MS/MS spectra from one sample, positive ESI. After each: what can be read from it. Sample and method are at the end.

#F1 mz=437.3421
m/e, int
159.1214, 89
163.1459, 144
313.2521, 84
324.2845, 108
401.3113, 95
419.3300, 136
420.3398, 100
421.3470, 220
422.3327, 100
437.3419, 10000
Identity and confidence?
Neutral losses: H2O to 419.3300. Tentative composition C30H45O2+. tR 5.7 min.

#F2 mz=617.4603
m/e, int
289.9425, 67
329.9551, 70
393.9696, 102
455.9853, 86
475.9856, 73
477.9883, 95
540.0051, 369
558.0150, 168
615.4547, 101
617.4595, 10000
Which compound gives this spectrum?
Tentative composition C32H66NaO9+. This ion alone may not settle the call. tR 5.6 min.

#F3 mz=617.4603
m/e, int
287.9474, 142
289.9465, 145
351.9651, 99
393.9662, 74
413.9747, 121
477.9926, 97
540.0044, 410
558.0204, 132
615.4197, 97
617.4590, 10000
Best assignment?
Tentative composition C32H66NaO9+. This ion alone may not settle the call. tR 5.6 min.

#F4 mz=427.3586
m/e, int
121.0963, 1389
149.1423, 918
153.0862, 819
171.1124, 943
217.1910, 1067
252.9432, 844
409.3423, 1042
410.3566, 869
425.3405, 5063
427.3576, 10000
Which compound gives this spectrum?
Tentative composition C29H47O2+. tR 5.7 min.

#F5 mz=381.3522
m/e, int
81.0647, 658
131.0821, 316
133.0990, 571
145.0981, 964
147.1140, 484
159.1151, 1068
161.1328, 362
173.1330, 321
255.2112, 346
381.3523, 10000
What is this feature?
Tentative composition C28H45+. This scan alone may not settle the call. tR 5.8 min.

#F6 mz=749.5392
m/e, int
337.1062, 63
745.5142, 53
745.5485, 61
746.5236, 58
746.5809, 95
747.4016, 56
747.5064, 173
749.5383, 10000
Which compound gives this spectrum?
Tentative composition C38H78NaO12+. This ion alone may not settle the call. tR 5.6 min.

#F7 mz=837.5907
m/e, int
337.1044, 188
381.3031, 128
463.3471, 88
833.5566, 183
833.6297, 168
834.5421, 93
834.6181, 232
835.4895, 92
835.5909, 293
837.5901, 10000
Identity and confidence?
Tentative composition C42H86NaO14+. This ion alone may not settle the call. tR 5.6 min.

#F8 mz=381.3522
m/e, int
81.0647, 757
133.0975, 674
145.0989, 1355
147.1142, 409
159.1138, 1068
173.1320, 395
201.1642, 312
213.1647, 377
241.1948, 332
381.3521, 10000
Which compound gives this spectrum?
Tentative composition C28H45+. This scan alone may not settle the call. tR 5.8 min.

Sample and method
Source: Homo sapiens
Mass spectrometer: maXis
Clinical group: healthy
Material: skin
Project: DrugMetabolism
Accession: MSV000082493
